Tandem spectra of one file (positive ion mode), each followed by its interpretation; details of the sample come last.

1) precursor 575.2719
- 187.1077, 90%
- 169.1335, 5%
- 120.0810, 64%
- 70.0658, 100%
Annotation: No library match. No formula scored well. Low-mass fragments fit 169.1335 C9H17N2O+, 120.0810 C8H10N+. Commonly read as 120.0810 (phenylalanine immonium), though other structures fit. It comes off at 9.8 min.

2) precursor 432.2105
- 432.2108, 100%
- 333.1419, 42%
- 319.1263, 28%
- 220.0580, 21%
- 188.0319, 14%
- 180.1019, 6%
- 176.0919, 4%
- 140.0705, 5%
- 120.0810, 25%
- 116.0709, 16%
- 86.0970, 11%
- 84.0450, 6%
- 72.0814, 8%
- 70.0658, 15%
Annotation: C20H31N3NaO6+; most likely C20H31N3O6 as [M+Na]+. No structure assigned. It comes off at 9.9 min.
Peak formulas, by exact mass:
- 70.0658 = C4H8N+
- 72.0814 = C4H10N+
- 84.0450 = C4H6NO+
- 86.0970 = C5H12N+
- 116.0709 = C5H10NO2+
- 120.0810 = C8H10N+
- 140.0705 = C7H10NO2+
- 176.0919 = C7H14NO4+
- 180.1019 = C10H14NO2+
- 188.0319 = C8H7NNaO3+
- 220.0580 = C9H11NNaO4+
- 319.1263 = C14H20N2NaO5+ loss of C6H11NO
- 333.1419 = C15H22N2NaO5+ loss of C5H9NO
- 432.2108 = C20H31N3NaO6+ precursor

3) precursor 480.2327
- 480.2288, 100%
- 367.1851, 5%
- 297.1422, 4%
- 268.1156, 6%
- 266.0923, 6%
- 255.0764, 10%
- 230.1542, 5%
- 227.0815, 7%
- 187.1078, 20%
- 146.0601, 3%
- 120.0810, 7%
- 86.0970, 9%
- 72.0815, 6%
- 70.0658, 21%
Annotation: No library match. No formula scored well. Low-mass fragments fit 120.0810 C8H10N+, 86.0970 C5H12N+. Commonly read as 120.0810 (phenylalanine immonium), 86.0970 (leucine or isoleucine immonium), though other structures fit. It comes off at 9.9 min.

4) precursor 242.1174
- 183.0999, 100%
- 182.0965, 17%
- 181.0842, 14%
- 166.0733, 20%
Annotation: Composition C15H16NO2+; not identified further. A better scan would help confirm this. Much of the strong signal is not assigned to this ion. It comes off at 10.0 min.

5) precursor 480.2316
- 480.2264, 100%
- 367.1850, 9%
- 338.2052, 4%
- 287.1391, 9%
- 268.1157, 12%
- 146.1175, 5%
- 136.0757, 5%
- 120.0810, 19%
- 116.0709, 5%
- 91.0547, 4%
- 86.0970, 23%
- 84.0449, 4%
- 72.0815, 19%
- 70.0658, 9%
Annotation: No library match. No formula scored well. Low-mass fragments fit 146.1175 C7H16NO2+, 136.0757 C8H10NO+, 120.0810 C8H10N+, 116.0709 C5H10NO2+, 91.0547 C7H7+, 86.0970 C5H12N+, 84.0449 C4H6NO+. Commonly read as 136.0757 (tyrosine immonium), 120.0810 (phenylalanine immonium), 91.0547 (benzyl or tropylium), though other structures fit. It comes off at 10.0 min.

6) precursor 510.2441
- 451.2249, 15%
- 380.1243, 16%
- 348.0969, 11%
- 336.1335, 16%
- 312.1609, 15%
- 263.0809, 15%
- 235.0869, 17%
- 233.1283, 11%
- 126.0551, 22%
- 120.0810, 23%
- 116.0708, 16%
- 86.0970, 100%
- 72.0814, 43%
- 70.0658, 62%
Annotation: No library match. No formula scored well. Low-mass fragments fit 126.0551 C6H8NO2+, 120.0810 C8H10N+, 116.0708 C5H10NO2+, 86.0970 C5H12N+. Commonly read as 120.0810 (phenylalanine immonium), 86.0970 (leucine or isoleucine immonium), though other structures fit. It comes off at 10.1 min.

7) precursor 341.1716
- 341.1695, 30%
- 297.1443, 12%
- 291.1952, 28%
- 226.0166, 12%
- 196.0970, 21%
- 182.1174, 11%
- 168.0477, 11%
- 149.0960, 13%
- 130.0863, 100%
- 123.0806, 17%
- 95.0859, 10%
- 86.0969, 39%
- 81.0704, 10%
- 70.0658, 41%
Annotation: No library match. No formula scored well. Low-mass fragments fit 149.0960 C10H13O+, 130.0863 C6H12NO2+, 123.0806 C8H11O+, 95.0859 C7H11+, 86.0969 C5H12N+, 81.0704 C6H9+. Commonly read as 86.0969 (leucine or isoleucine immonium), though other structures fit. It comes off at 10.2 min.

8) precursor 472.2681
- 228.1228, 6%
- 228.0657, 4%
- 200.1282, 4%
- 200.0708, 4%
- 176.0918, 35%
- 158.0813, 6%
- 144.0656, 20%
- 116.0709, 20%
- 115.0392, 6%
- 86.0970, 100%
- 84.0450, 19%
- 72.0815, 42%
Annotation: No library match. No formula scored well. Low-mass fragments fit 158.0813 C7H12NO3+, 144.0656 C6H10NO3+, 116.0709 C5H10NO2+, 115.0392 C5H7O3+, 86.0970 C5H12N+, 84.0450 C4H6NO+. Commonly read as 86.0970 (leucine or isoleucine immonium), 84.0450 (glutamate or glutamine fragment), though other structures fit. It comes off at 10.2 min.

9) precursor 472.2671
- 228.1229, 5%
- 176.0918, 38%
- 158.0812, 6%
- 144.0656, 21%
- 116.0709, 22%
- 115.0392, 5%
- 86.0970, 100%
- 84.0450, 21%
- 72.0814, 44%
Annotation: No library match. No formula scored well. Low-mass fragments fit 158.0812 C7H12NO3+, 144.0656 C6H10NO3+, 116.0709 C5H10NO2+, 115.0392 C5H7O3+, 86.0970 C5H12N+, 84.0450 C4H6NO+. Commonly read as 86.0970 (leucine or isoleucine immonium), 84.0450 (glutamate or glutamine fragment), though other structures fit. It comes off at 10.2 min.

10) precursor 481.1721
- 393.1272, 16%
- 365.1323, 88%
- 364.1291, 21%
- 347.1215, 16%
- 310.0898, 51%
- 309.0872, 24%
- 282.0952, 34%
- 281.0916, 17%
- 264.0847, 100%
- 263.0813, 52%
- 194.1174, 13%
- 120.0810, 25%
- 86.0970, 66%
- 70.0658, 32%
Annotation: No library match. No formula scored well. Low-mass fragments fit 120.0810 C8H10N+, 86.0970 C5H12N+. Commonly read as 120.0810 (phenylalanine immonium), 86.0970 (leucine or isoleucine immonium), though other structures fit. It comes off at 10.3 min.

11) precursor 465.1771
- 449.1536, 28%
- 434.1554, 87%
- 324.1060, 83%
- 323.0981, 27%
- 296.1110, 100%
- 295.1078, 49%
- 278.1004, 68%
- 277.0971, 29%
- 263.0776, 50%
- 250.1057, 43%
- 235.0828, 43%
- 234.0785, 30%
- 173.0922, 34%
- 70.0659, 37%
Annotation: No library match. No formula scored well. Low-mass fragments fit 173.0922 C7H13N2O3+. It comes off at 10.3 min.

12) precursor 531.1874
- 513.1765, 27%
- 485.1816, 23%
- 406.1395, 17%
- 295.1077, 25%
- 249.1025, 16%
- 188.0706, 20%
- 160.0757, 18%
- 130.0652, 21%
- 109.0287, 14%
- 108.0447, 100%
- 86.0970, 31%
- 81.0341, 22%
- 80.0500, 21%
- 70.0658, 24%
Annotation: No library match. Ranked ion formulas (unconfirmed): C28H27N4O7+ (score 0.52, explains 87%). Top candidate: [M+H]+ of C28H26N4O7. If C28H27N4O7+: peaks explained: 513.1765 C28H25N4O6+, 485.1816 C27H25N4O5+, 406.1395 C22H20N3O5+, 295.1077 C17H15N2O3+, 249.1025 C16H13N2O+, 188.0706 C11H10NO2+, 160.0757 C10H10NO+, 130.0652 C9H8N+, 109.0287 C6H5O2+, 108.0447 C6H6NO+, 86.0970 C5H12N+, 81.0341 C5H5O+, 80.0500 C5H6N+, 70.0658 C4H8N+. It comes off at 10.4 min.

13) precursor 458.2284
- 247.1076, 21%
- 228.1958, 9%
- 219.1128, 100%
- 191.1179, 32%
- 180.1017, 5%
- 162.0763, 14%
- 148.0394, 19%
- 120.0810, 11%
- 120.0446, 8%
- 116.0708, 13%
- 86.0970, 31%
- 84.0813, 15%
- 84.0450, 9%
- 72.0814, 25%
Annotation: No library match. Ranked ion formulas (unconfirmed): C24H32N3O6+ (score 0.66, explains 88%). Top candidate: [M+H]+ of C24H31N3O6. If C24H32N3O6+: fragment formulas: 247.1076 C13H15N2O3+, 228.1958 C13H26NO2+, 219.1128 C12H15N2O2+, 191.1179 C11H15N2O+, 180.1017 C10H14NO2+, 162.0763 C6H12NO4+, 148.0394 C8H6NO2+, 120.0810 C8H10N+, 120.0446 C7H6NO+, 116.0708 C5H10NO2+, 86.0970 C5H12N+, 84.0813 C5H10N+, 84.0450 C4H6NO+, 72.0814 C4H10N+. It comes off at 10.4 min.

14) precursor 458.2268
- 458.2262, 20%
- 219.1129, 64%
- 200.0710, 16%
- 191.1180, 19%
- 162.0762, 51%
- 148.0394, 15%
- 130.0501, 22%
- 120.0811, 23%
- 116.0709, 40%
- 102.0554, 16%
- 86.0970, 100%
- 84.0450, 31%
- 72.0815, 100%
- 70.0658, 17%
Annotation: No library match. No formula scored well. Low-mass fragments fit 162.0762 C6H12NO4+, 130.0501 C5H8NO3+, 120.0811 C8H10N+, 116.0709 C5H10NO2+, 102.0554 C4H8NO2+, 86.0970 C5H12N+, 84.0450 C4H6NO+. Commonly read as 120.0811 (phenylalanine immonium), 86.0970 (leucine or isoleucine immonium), 84.0450 (glutamate or glutamine fragment), though other structures fit. It comes off at 10.5 min.

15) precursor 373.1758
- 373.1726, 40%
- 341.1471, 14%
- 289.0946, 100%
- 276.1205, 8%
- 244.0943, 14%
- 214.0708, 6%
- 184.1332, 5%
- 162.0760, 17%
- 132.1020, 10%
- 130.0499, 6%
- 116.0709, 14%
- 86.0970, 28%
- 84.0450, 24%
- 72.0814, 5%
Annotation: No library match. Ranked ion formulas (unconfirmed): C20H25N2O5+ (score 0.74, explains 77%). Top candidate: [M+H]+ of C20H24N2O5. If C20H25N2O5+: assigned ions: 214.0708 C9H12NO5+, 184.1332 C10H18NO2+, 162.0760 C6H12NO4+, 132.1020 C6H14NO2+, 130.0499 C5H8NO3+, 116.0709 C5H10NO2+, 86.0970 C5H12N+, 84.0450 C4H6NO+, 72.0814 C4H10N+. It comes off at 10.5 min.

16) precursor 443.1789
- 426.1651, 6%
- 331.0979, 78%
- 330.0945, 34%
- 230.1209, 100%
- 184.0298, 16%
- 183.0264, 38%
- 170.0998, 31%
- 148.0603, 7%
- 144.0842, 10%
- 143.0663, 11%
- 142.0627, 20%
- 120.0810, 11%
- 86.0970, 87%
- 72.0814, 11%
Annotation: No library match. No formula scored well. Low-mass fragments fit 120.0810 C8H10N+, 86.0970 C5H12N+. Commonly read as 86.0970 (leucine or isoleucine immonium), though other structures fit. It comes off at 10.6 min.

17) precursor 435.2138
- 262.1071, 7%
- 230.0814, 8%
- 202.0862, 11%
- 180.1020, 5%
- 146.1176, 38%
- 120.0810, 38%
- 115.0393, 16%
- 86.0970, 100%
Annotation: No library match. No formula scored well. Low-mass fragments fit 146.1176 C7H16NO2+, 120.0810 C8H10N+, 115.0393 C5H7O3+, 86.0970 C5H12N+. Commonly read as 120.0810 (phenylalanine immonium), though other structures fit. It comes off at 10.6 min.

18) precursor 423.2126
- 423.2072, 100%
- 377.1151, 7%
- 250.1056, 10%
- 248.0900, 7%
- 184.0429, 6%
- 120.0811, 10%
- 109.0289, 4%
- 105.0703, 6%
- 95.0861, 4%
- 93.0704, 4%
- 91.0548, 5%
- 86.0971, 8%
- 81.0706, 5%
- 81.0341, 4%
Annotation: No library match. Ranked ion formulas (unconfirmed): C21H31N2O7+ (score 0.25, explains 75%). Low-mass fragments fit 120.0811 C8H10N+, 109.0289 C6H5O2+, 105.0703 C8H9+, 95.0861 C7H11+, 93.0704 C7H9+, 91.0548 C7H7+, 86.0971 C5H12N+, 81.0341 C5H5O+. Commonly read as 120.0811 (phenylalanine immonium), 91.0548 (benzyl or tropylium), 86.0971 (leucine or isoleucine immonium), though other structures fit. It comes off at 10.7 min.

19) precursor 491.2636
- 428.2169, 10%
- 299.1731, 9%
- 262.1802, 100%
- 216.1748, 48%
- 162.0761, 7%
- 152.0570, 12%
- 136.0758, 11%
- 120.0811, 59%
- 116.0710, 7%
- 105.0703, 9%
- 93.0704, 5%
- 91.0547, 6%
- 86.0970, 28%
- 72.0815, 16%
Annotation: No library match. No formula scored well. Low-mass fragments fit 162.0761 C6H12NO4+, 136.0758 C8H10NO+, 120.0811 C8H10N+, 116.0710 C5H10NO2+, 105.0703 C8H9+, 91.0547 C7H7+, 86.0970 C5H12N+. Commonly read as 120.0811 (phenylalanine immonium), 86.0970 (leucine or isoleucine immonium), though other structures fit. It comes off at 10.7 min.

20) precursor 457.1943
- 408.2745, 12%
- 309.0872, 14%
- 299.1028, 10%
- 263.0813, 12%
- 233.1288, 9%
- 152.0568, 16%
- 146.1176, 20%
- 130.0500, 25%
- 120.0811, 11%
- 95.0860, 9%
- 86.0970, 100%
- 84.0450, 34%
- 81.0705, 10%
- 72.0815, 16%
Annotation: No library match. No formula scored well. Low-mass fragments fit 146.1176 C7H16NO2+, 130.0500 C5H8NO3+, 120.0811 C8H10N+, 95.0860 C7H11+, 86.0970 C5H12N+, 84.0450 C4H6NO+, 81.0705 C6H9+. Commonly read as 86.0970 (leucine or isoleucine immonium), 84.0450 (glutamate or glutamine fragment), though other structures fit. It comes off at 10.8 min.

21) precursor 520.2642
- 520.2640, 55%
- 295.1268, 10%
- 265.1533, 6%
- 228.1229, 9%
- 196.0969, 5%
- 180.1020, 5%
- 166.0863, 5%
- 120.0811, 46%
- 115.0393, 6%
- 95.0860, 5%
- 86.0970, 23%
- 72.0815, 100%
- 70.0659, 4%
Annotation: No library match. No formula scored well. Low-mass fragments fit 120.0811 C8H10N+, 115.0393 C5H7O3+, 86.0970 C5H12N+. Commonly read as 120.0811 (phenylalanine immonium), 86.0970 (leucine or isoleucine immonium), though other structures fit. It comes off at 10.8 min.

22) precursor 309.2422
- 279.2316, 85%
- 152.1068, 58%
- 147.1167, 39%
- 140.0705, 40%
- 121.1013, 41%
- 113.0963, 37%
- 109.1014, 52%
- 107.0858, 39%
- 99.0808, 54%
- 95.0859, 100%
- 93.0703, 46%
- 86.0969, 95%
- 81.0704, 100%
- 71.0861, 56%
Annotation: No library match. No formula scored well. Neutral losses: CH2O to 279.2316. Low-mass fragments fit 147.1167 C11H15+, 121.1013 C9H13+, 113.0963 C7H13O+, 109.1014 C8H13+, 107.0858 C8H11+, 99.0808 C6H11O+, 95.0859 C7H11+, 93.0703 C7H9+, 86.0969 C5H12N+, 81.0704 C6H9+, 71.0861 C5H11+. Commonly read as 86.0969 (leucine or isoleucine immonium), though other structures fit. It comes off at 10.8 min.

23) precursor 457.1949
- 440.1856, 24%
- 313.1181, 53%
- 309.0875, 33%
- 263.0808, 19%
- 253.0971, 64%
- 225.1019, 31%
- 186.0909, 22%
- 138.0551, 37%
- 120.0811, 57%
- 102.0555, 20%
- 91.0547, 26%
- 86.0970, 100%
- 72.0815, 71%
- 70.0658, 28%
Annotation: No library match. No formula scored well. Low-mass fragments fit 138.0551 C7H8NO2+, 120.0811 C8H10N+, 102.0555 C4H8NO2+, 91.0547 C7H7+, 86.0970 C5H12N+. Commonly read as 120.0811 (phenylalanine immonium), 91.0547 (benzyl or tropylium), 86.0970 (leucine or isoleucine immonium), though other structures fit. It comes off at 10.9 min.

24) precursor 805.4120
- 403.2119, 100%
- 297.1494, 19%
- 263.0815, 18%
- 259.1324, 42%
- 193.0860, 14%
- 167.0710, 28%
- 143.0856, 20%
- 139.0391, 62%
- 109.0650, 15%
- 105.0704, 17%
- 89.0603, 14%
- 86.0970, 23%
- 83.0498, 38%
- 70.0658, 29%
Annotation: Possibly a dimer of the ion at 403.2119. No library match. No formula scored well. Low-mass fragments fit 167.0710 C9H11O3+, 143.0856 C11H11+, 139.0391 C7H7O3+, 109.0650 C7H9O+, 105.0704 C8H9+, 89.0603 C4H9O2+, 86.0970 C5H12N+, 83.0498 C5H7O+. Commonly read as 86.0970 (leucine or isoleucine immonium), though other structures fit. It comes off at 10.9 min.

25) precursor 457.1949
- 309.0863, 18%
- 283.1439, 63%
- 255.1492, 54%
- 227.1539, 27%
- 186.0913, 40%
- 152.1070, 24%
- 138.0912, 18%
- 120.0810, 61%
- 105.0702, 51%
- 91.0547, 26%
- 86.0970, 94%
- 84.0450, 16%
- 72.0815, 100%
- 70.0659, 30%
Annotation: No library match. No formula scored well. Low-mass fragments fit 152.1070 C9H14NO+, 138.0912 C8H12NO+, 120.0810 C8H10N+, 105.0702 C8H9+, 91.0547 C7H7+, 86.0970 C5H12N+, 84.0450 C4H6NO+. Commonly read as 120.0810 (phenylalanine immonium), 91.0547 (benzyl or tropylium), 86.0970 (leucine or isoleucine immonium), though other structures fit. It comes off at 10.9 min.

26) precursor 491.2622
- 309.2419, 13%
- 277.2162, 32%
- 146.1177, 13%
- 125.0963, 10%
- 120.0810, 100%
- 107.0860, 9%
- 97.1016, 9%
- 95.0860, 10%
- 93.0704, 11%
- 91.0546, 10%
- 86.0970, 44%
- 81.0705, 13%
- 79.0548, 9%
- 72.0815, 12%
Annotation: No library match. No formula scored well. Low-mass fragments fit 146.1177 C7H16NO2+, 125.0963 C8H13O+, 120.0810 C8H10N+, 107.0860 C8H11+, 97.1016 C7H13+, 95.0860 C7H11+, 93.0704 C7H9+, 91.0546 C7H7+, 86.0970 C5H12N+, 81.0705 C6H9+, 79.0548 C6H7+. Commonly read as 120.0810 (phenylalanine immonium), 86.0970 (leucine or isoleucine immonium), though other structures fit. It comes off at 10.9 min.

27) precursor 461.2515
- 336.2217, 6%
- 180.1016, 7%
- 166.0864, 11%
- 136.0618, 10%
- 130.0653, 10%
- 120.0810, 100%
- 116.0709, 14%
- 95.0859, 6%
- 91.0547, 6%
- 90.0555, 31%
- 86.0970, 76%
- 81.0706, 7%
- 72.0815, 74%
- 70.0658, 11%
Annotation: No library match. No formula scored well. Low-mass fragments fit 136.0618 C5H6N5+, 130.0653 C9H8N+, 120.0810 C8H10N+, 116.0709 C5H10NO2+, 95.0859 C7H11+, 91.0547 C7H7+, 90.0555 C3H8NO2+, 86.0970 C5H12N+. Commonly read as 120.0810 (phenylalanine immonium), 86.0970 (leucine or isoleucine immonium), though other structures fit. It comes off at 11.0 min.

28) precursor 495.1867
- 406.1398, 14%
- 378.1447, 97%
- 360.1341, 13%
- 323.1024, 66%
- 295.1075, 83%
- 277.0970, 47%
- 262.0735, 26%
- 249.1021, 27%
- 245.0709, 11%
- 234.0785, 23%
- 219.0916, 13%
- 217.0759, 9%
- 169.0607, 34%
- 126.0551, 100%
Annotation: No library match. Ranked ion formulas (unconfirmed): C25H27N4O7+ (score 0.18, explains 97%). Low-mass fragments fit 169.0607 C7H9N2O3+, 126.0551 C6H8NO2+. It comes off at 11.0 min.

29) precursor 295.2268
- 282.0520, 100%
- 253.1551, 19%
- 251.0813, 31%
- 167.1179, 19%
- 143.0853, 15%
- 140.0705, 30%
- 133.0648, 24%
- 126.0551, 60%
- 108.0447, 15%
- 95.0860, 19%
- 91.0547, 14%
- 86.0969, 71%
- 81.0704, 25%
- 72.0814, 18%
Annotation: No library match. No formula scored well. Low-mass fragments fit 95.0860 C7H11+, 91.0547 C7H7+, 86.0969 C5H12N+, 81.0704 C6H9+. Commonly read as 86.0969 (leucine or isoleucine immonium), though other structures fit. It comes off at 11.1 min.

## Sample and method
MS platform: Q Exactive
Study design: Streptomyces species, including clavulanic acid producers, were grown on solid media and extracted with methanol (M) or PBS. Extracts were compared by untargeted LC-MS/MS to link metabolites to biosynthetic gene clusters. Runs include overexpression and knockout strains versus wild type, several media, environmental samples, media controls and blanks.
Extract: methanol
Run type: medium control
Dataset: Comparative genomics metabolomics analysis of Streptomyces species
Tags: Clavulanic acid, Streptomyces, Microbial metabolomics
